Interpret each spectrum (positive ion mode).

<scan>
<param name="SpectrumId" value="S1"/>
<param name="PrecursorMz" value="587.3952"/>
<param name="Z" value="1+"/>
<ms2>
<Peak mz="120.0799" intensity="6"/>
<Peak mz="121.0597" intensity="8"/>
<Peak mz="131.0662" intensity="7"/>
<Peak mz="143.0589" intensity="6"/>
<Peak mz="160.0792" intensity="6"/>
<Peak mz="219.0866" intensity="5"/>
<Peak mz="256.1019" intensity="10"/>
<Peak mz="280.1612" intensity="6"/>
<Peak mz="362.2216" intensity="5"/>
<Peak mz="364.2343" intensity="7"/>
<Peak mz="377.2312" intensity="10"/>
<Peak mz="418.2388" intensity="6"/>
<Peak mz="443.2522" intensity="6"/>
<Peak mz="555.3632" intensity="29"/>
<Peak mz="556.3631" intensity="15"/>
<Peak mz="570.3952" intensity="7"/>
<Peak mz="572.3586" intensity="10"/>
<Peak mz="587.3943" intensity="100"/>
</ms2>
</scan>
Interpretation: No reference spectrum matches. No formula scored well. It comes off at 154 s.

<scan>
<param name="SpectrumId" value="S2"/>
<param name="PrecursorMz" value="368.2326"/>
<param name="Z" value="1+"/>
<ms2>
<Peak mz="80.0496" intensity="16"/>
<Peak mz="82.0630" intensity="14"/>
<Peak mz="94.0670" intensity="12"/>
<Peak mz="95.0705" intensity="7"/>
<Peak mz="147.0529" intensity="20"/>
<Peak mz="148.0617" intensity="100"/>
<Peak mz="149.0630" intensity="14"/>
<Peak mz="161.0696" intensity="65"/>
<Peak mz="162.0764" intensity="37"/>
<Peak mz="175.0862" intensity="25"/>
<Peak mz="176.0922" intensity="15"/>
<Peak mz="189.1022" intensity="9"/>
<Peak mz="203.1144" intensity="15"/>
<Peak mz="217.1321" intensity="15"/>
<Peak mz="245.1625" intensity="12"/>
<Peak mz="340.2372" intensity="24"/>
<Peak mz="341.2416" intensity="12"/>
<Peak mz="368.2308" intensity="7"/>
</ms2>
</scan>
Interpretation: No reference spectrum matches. No formula scored well. Precursor loses CO to 340.2372. Low-mass fragments fit 80.0496 C5H6N+. It comes off at 112 s.

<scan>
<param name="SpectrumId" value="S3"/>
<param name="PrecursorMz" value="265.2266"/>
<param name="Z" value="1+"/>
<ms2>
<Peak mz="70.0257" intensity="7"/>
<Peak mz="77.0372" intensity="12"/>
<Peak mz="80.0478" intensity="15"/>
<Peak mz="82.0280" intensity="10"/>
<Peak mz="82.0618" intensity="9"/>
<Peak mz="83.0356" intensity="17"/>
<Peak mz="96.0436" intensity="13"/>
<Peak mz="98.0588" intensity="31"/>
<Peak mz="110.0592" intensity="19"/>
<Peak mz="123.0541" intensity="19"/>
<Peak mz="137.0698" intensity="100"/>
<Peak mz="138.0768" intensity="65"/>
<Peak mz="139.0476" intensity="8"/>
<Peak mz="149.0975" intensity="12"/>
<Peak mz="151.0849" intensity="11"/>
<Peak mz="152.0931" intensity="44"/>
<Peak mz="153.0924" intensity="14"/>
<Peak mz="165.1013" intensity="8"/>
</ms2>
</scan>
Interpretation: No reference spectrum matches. Ranked ion formulas (unconfirmed): C16H29N2O+ 0.57. If right, neutral C16H28N2O, [M+H]+. If C16H29N2O+: main product ions: 165.1013 C9H13N2O+, 151.0849 C8H11N2O+, 137.0698 C7H9N2O+, 123.0541 C6H7N2O+, 110.0592 C6H8NO+, 98.0588 C5H8NO+, 96.0436 C5H6NO+, 82.0280 C4H4NO+, 80.0478 C5H6N+, 77.0372 C6H5+. It comes off at 130 s.

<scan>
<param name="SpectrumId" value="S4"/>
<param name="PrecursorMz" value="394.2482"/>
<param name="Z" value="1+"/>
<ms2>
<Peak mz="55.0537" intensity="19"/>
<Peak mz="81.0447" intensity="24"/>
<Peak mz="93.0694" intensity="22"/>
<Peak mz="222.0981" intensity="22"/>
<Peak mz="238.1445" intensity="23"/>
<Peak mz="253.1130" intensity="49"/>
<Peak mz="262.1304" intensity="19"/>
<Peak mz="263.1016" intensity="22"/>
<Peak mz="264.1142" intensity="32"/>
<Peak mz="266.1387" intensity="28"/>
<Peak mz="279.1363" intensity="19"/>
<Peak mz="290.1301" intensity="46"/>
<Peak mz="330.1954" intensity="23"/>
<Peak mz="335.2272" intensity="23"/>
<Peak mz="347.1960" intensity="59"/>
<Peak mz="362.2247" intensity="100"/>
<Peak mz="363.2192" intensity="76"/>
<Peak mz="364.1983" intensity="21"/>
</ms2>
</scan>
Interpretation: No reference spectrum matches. Ranked ion formulas (unconfirmed): C24H32N3O2+ 0.50. If right, neutral C24H31N3O2, [M+H]+. If C24H32N3O2+: fragment formulas: 364.1983 C22H26N3O2+, 362.2247 C23H28N3O+, 330.1954 C22H24N3+, 279.1363 C19H19O2+, 264.1142 C16H14N3O+, 262.1304 C17H16N3+, 93.0694 C7H9+, 81.0447 C4H5N2+, 55.0537 C4H7+. Precursor loses CH4O to 362.2247. It comes off at 163 s.

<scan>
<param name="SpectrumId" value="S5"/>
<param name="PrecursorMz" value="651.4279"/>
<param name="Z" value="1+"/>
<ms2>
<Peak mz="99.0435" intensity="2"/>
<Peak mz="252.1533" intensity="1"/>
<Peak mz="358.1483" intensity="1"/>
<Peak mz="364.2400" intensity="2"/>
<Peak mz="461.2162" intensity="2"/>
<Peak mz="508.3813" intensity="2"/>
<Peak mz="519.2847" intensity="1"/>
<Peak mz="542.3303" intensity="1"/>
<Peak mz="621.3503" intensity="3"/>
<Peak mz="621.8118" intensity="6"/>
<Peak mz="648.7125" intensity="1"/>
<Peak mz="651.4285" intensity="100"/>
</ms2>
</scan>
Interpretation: Ion formula C31H64NaO12+; adduct and structure open. Another ion of the same compound would help confirm this. It comes off at 132 s.

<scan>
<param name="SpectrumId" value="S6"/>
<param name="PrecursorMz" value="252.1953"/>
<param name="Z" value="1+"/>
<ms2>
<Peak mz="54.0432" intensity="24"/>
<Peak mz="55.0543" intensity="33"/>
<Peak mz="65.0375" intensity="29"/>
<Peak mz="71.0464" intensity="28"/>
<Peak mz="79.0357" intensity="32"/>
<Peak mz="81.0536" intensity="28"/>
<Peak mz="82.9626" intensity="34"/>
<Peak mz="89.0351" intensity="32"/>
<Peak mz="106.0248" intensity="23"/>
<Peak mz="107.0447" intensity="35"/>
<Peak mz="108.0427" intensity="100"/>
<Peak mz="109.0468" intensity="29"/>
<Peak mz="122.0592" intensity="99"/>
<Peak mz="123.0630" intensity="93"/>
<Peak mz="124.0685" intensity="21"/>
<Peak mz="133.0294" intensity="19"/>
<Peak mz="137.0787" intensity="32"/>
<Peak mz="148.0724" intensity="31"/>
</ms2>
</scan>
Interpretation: Ion formula probably C15H26NO2+. Much of the strong signal is not assigned to this ion. It comes off at 81 s.

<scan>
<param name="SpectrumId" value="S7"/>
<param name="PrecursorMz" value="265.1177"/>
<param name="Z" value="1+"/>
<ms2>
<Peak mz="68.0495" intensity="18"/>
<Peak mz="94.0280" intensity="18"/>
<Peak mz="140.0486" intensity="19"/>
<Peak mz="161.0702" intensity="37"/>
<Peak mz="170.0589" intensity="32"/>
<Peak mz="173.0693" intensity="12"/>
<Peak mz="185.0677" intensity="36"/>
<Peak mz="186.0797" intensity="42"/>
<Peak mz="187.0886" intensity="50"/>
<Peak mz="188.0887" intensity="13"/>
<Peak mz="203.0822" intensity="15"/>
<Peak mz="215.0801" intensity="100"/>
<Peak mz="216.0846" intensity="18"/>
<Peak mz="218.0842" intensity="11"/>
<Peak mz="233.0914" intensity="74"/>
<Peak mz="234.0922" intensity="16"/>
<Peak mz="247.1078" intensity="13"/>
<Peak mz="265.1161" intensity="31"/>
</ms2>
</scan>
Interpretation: Likely formula C13H16N2O4 ([M+H]+, ion C13H17N2O4+). It comes off at 32 s.
Annotated peaks: 68.0495 = C4H6N+; 94.0280 = C5H4NO+; 140.0486 = C10H6N+; 161.0702 = C9H9N2O+; 170.0589 = C11H8NO+; 173.0693 = C10H9N2O+; 203.0822 = C11H11N2O2+; 215.0801 = C12H11N2O2+; 233.0914 = C12H13N2O3+; 247.1078 = C13H15N2O3+; 265.1161 = C13H17N2O4+ precursor
Possible structures for C13H16N2O4 [M+H]+ (probability): COC(=O)c1cccnc1N1CCC(C(=O)O)CC1: 0.38; COC(=O)CC(O)CNc1ccc2oc(C)nc2c1: 0.04; other: 0.58

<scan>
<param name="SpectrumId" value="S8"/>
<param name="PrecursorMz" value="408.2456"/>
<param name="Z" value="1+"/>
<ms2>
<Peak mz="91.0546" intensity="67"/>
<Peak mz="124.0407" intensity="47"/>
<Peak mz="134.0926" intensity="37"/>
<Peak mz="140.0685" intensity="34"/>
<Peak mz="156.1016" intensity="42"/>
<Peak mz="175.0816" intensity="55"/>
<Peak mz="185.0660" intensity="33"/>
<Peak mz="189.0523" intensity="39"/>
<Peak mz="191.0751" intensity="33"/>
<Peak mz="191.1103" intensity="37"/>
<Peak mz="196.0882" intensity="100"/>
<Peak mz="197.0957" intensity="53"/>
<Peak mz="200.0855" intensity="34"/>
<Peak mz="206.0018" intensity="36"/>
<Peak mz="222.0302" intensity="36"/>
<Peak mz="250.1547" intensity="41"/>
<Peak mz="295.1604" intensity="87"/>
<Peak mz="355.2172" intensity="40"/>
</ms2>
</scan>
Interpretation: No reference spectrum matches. No formula scored well. Low-mass fragments fit 91.0546 C7H7+. Commonly read as 91.0546 (benzyl or tropylium), though other structures fit. It comes off at 91 s.

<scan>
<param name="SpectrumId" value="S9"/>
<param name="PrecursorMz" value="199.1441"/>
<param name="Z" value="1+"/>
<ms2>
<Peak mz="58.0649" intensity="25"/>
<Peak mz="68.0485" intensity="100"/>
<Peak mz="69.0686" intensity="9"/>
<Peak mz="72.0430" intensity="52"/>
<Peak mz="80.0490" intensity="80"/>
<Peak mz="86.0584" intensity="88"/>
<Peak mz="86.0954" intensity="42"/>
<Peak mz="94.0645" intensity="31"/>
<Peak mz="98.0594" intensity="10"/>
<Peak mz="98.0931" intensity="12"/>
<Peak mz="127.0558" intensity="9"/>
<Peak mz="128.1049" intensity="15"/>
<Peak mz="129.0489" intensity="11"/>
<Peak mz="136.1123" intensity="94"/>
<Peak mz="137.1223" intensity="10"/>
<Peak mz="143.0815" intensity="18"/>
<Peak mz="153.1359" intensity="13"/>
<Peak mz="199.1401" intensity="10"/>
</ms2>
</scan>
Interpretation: Ion formula C10H19N2O2+; adduct and structure open. Likely class: Carboxylic acids and derivatives. A better scan would help confirm this. It comes off at 59 s.
Annotated peaks: 58.0649 = C3H8N+; 68.0485 = C4H6N+; 69.0686 = C5H9+; 72.0430 = C3H6NO+; 80.0490 = C5H6N+; 86.0584 = C4H8NO+; 86.0954 = C5H12N+; 94.0645 = C6H8N+; 98.0594 = C5H8NO+; 136.1123 = C9H14N+; 143.0815 = C6H11N2O2+

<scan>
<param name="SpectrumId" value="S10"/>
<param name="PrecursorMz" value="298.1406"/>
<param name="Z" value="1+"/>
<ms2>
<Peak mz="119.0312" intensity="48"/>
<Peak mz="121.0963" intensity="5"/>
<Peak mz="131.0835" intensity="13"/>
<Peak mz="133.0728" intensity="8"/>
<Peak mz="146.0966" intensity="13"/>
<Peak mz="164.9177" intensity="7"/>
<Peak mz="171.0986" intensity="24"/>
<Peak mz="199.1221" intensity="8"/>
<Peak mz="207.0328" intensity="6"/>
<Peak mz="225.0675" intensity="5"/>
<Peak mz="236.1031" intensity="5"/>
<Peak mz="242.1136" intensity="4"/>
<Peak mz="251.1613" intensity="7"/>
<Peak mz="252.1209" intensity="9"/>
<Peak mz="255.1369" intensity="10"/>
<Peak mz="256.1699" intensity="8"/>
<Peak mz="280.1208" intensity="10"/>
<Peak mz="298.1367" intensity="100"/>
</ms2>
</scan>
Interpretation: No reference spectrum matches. No formula scored well. Precursor loses HNCO to 255.1369. Low-mass fragments fit 146.0966 C10H12N+. It comes off at 107 s.

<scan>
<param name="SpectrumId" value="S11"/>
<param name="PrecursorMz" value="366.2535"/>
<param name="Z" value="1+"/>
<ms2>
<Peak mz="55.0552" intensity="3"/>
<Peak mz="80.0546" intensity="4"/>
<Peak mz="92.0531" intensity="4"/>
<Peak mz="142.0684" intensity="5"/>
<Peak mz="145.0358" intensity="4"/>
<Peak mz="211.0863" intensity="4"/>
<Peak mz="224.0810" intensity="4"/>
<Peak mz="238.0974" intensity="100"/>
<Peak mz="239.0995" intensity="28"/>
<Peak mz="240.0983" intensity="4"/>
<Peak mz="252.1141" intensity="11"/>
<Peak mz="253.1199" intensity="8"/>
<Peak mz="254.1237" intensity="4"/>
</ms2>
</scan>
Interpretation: Ion formula probably C23H32N3O+. Likely class: Pyrroles. It comes off at 158 s.
Annotated peaks: 224.0810 = C13H10N3O+; 238.0974 = C14H12N3O+; 252.1141 = C15H14N3O+
Possible structures for C23H31N3O [M+H]+ (probability): CCCCCCCCCc1c[nH]c(C=C2N=C(c3ccc[nH]3)C=C2OC)c1: 0.10; other: 0.90

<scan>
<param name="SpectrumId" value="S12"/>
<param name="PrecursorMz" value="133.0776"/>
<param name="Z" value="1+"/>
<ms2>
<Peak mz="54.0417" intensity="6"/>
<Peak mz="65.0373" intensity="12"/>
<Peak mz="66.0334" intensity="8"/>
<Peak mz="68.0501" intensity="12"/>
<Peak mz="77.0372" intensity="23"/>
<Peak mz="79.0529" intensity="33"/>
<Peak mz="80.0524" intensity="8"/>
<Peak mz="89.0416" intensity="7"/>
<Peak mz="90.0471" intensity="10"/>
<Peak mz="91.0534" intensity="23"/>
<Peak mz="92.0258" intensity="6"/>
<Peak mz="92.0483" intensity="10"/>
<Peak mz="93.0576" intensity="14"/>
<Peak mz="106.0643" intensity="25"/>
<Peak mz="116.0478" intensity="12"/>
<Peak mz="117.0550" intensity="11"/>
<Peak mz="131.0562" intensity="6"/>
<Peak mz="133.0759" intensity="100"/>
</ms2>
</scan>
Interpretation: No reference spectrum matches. No formula scored well. It comes off at 52 s.

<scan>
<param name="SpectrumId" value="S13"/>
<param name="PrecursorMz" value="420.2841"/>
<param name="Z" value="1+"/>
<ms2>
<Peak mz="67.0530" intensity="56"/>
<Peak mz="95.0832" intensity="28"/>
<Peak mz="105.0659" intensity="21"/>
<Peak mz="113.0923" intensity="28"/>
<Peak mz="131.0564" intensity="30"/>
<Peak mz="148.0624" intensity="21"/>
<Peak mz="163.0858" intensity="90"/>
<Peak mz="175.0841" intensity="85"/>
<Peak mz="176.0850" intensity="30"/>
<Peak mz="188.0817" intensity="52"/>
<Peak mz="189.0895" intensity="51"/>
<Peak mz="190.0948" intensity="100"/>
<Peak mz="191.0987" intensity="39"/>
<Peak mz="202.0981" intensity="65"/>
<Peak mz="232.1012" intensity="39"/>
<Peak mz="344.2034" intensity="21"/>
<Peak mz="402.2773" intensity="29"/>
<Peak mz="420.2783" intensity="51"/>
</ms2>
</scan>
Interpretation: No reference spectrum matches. Ranked ion formulas (unconfirmed): C20H42N3O4S+ 0.11. It comes off at 94 s.

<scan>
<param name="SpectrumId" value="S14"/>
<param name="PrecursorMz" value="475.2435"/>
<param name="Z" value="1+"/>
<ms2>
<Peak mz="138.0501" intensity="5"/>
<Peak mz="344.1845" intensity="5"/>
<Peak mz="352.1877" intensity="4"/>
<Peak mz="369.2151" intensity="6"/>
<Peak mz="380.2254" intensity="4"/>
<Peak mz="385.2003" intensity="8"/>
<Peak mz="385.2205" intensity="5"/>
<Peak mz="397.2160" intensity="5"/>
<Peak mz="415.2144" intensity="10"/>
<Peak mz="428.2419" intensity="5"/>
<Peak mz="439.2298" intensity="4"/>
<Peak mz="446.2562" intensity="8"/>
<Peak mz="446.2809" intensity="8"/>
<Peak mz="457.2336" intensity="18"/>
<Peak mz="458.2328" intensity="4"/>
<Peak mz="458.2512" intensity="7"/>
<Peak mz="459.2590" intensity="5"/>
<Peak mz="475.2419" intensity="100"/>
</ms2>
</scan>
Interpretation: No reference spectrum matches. No formula scored well. Precursor loses H2O to 457.2336. It comes off at 91 s.

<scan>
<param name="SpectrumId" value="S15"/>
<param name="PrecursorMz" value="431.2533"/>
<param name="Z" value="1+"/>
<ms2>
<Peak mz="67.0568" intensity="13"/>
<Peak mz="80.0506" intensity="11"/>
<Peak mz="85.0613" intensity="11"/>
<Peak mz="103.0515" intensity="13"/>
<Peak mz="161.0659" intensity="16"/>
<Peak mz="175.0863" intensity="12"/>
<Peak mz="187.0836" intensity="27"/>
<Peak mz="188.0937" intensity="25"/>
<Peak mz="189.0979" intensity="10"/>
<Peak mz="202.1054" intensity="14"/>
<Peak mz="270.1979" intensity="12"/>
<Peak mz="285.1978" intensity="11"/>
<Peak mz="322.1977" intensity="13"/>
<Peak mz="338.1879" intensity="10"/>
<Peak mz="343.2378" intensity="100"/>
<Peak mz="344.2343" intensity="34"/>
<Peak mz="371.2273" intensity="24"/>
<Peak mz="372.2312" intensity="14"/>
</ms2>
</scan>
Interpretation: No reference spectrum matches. No formula scored well. Precursor loses C6H10O4 to 285.1978. Low-mass fragments fit 80.0506 C5H6N+. It comes off at 108 s.

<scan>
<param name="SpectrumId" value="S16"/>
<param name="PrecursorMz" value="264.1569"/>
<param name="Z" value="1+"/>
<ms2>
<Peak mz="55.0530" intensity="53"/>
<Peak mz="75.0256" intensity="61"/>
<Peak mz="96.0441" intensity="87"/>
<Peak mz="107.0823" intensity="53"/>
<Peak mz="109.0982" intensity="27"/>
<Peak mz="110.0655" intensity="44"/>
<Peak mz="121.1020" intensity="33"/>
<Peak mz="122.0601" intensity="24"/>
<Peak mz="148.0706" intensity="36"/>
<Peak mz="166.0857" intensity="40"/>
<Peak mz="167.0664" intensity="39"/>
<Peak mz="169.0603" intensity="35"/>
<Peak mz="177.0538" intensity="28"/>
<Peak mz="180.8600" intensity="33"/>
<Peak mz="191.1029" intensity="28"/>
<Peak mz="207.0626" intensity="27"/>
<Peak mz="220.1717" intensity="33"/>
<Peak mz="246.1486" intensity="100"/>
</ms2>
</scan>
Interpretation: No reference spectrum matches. No formula scored well. Low-mass fragments fit 121.1020 C9H13+, 55.0530 C4H7+. It comes off at 84 s.

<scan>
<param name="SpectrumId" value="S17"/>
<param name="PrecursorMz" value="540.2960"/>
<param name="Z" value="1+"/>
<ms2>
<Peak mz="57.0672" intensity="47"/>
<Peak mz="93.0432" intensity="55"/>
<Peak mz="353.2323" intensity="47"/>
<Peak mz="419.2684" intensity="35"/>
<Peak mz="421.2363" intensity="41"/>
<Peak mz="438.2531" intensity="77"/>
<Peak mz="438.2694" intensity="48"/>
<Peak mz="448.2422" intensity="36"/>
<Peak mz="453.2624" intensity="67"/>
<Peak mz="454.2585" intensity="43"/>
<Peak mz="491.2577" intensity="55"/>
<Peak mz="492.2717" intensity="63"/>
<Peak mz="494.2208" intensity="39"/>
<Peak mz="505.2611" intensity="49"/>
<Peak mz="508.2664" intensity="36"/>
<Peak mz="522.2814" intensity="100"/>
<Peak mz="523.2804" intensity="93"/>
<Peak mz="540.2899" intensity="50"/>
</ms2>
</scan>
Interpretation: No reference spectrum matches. No formula scored well. Precursor loses CH4O to 508.2664, H2O + NH3 to 505.2611. It comes off at 124 s.

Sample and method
Sample origin: Antarctic bacteria
Acquired on: Agilent QTOF
Preparation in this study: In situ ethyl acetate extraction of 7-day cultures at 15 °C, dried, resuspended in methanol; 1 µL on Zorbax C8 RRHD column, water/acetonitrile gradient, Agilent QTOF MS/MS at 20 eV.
Treatment: sodium nitroprusside (SNP)
Medium: CGA
Title: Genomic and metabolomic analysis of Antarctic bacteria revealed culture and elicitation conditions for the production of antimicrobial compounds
